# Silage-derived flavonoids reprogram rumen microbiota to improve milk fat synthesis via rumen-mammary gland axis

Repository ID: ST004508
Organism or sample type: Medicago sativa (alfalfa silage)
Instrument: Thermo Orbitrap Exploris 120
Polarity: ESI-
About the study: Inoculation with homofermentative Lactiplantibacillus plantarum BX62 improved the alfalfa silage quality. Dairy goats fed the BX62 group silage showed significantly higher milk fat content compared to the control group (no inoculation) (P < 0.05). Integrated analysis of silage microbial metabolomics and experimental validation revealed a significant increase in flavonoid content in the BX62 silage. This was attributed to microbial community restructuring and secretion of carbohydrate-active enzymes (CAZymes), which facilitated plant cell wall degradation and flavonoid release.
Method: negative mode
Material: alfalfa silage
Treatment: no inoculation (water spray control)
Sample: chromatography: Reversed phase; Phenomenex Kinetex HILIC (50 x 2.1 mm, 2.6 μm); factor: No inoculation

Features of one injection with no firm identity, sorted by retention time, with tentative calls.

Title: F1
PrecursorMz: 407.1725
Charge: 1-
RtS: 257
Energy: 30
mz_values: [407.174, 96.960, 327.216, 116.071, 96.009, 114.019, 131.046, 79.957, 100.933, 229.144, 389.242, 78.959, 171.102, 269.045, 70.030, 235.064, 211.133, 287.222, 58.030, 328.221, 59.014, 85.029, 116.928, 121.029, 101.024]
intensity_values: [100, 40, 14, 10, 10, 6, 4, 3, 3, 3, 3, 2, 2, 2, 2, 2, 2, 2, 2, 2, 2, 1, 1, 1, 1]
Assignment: Precursor loses SO3 to 327.216. By mass alone: 171.102 C9H15O3-, 116.071 C5H10NO2-, 114.019 C4H4NO3-, 96.009 C4H2NO2-, 70.030 C3H4NO-. Formula: undetermined. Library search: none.

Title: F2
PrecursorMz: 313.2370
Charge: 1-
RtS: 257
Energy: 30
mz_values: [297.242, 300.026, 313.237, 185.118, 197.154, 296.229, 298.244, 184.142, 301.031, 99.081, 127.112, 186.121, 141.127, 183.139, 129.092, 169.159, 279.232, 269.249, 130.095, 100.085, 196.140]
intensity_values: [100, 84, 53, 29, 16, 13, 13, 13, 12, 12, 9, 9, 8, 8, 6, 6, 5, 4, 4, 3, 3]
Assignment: The ion is C18H33O4-.

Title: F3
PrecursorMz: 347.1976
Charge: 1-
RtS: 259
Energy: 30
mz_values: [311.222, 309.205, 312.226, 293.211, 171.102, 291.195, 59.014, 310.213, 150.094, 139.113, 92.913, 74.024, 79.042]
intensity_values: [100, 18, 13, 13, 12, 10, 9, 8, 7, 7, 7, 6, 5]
ann: ["C18H31O4-", null, null, "C18H29O3-", "C9H15O3-", null, "C2H3O2-", null, null, "C9H15O-", null, null, null]
Assignment: Likely formula C18H32O4 ([M+Cl]-, ion C18H32ClO4-).

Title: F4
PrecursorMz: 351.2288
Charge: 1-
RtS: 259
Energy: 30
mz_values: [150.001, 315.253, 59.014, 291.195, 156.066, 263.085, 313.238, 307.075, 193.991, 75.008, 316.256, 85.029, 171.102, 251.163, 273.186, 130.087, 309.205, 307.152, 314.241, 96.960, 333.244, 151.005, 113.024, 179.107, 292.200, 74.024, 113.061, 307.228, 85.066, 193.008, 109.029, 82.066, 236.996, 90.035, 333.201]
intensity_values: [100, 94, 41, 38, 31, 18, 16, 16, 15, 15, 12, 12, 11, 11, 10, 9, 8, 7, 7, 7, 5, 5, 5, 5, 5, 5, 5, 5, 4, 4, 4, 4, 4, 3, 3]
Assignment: Best ion formula, uncertain: C18H36ClO4-. Another ion of the same compound would help confirm this.

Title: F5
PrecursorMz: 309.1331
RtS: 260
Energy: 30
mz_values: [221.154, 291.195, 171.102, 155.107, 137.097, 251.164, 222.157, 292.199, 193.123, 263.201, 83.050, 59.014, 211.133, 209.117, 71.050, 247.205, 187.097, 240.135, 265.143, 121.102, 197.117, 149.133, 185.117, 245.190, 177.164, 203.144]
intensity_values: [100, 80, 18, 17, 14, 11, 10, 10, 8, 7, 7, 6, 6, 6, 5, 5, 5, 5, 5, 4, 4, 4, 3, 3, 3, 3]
ann: ["C14H21O2-", null, "C9H15O3-", "C9H15O2-", "C9H13O-", null, null, null, "C12H17O2-", null, "C5H7O-", "C2H3O2-", "C12H19O3-", "C12H17O3-", "C4H7O-", null, "C9H15O4-", null, "C15H21O4-", null, null, null, null, null, null, null]
Assignment: Best ion formula, uncertain: C16H21O6-. The spectrum may be mixed.

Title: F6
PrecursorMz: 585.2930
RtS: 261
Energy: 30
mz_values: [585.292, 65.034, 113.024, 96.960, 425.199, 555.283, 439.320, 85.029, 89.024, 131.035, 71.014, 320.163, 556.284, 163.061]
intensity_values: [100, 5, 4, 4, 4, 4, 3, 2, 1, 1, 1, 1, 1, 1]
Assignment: Precursor loses CH2O to 555.283. By mass alone: 163.061 C6H11O5-, 131.035 C5H7O4-, 113.024 C5H5O3-, 89.024 C3H5O3-, 85.029 C4H5O2-, 71.014 C3H3O2-. Commonly read as 113.024 (hexuronic acid or hexose fragment), 89.024 (lactate), though other structures fit. Formula: undetermined. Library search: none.

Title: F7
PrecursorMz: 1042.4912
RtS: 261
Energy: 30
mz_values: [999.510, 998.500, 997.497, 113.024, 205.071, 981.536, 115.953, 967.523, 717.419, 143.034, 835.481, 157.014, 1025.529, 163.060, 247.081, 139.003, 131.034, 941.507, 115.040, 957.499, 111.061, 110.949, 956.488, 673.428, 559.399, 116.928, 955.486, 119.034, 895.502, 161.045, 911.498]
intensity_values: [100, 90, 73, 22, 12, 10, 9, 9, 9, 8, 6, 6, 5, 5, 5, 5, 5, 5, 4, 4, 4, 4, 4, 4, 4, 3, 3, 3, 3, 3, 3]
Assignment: The ion is C51H77O22-. The selected precursor is its M+1 isotope peak.

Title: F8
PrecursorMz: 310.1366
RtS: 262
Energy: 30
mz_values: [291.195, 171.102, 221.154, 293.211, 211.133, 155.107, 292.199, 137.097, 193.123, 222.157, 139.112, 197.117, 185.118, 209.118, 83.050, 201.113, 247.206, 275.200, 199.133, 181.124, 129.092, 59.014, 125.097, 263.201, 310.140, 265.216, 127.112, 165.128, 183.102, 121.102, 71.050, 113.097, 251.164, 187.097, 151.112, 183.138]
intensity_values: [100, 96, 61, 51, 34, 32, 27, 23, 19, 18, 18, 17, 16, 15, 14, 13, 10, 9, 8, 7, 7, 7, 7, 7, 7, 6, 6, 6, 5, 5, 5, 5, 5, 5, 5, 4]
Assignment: By mass alone: 171.102 C9H15O3-, 155.107 C9H15O2-, 129.092 C7H13O2-, 127.112 C8H15O-, 125.097 C8H13O-, 83.050 C5H7O-, 59.014 C2H3O2-. Formula: undetermined. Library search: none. The spectrum may be mixed.

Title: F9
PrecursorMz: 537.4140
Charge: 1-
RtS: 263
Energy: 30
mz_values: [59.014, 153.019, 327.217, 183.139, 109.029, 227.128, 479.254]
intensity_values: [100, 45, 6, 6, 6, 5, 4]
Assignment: By mass alone: 109.029 C6H5O2-, 59.014 C2H3O2-. Formula: undetermined. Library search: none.

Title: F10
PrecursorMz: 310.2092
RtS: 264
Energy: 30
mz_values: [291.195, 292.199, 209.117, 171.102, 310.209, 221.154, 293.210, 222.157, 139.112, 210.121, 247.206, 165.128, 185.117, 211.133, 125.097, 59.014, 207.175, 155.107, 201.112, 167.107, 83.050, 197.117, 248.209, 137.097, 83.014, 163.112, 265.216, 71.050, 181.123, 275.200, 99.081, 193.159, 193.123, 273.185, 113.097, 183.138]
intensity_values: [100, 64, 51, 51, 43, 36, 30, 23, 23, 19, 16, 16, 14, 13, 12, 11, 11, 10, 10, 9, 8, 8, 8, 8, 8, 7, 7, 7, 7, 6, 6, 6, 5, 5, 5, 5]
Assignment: Likely formula C18H30O4 ([M-H]-, ion C18H29O4-). The selected precursor is its M+1 isotope peak.

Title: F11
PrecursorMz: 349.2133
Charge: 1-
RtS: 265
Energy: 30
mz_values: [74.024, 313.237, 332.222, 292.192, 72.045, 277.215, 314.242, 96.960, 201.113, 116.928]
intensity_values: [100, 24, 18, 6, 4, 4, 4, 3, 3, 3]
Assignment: The ion is C18H34ClO4-. A better scan would help confirm this. Much of the strong signal is not assigned to this ion.

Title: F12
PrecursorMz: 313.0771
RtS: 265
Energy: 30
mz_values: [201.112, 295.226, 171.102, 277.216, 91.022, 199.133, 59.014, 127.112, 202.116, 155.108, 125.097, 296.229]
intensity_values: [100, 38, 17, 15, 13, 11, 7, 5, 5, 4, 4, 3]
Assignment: By mass alone: 59.014 C2H3O2-. Formula: undetermined. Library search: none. The spectrum may be mixed.

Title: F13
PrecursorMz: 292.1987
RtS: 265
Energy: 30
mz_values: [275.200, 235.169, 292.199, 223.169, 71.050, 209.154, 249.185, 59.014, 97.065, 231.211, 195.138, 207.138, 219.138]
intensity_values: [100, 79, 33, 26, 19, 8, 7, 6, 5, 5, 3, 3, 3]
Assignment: By mass alone: 97.065 C6H9O-, 71.050 C4H7O-, 59.014 C2H3O2-. Formula: undetermined. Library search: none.

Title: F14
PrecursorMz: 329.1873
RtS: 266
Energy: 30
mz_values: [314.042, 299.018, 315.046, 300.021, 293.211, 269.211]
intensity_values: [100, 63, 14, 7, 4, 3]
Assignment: The ion is C18H30ClO3-. Another ion of the same compound would help confirm this. Much of the strong signal is not assigned to this ion.

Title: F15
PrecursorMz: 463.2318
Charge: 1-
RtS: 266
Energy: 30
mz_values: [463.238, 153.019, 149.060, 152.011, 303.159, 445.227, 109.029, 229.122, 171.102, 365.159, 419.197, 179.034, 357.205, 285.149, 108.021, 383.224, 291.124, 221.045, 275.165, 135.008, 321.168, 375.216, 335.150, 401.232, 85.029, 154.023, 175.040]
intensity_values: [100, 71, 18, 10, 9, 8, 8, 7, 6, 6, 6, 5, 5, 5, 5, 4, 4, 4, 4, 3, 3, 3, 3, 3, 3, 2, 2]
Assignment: Candidate ion formulas, none certain: C25H35O8- 0.87. Top candidate: [M-H]- of C25H36O8. Assuming C25H35O8-: main product ions: 375.216 C22H31O5-, 365.159 C19H25O7-, 357.205 C22H29O4-, 303.159 C18H23O4-, 285.149 C18H21O3-, 229.122 C15H17O2-, 221.045 C11H9O5-, 179.034 C9H7O4-, 171.102 C9H15O3-, 153.019 C7H5O4-, 149.060 C9H9O2-, 109.029 C6H5O2-. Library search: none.

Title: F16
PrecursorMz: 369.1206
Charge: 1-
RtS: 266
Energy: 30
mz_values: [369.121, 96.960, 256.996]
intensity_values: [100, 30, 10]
ann: ["C14H25O9S- precursor", "HO4S-", "C6H9O9S-"]
Assignment: Best ion formula, uncertain: C14H25O9S-.
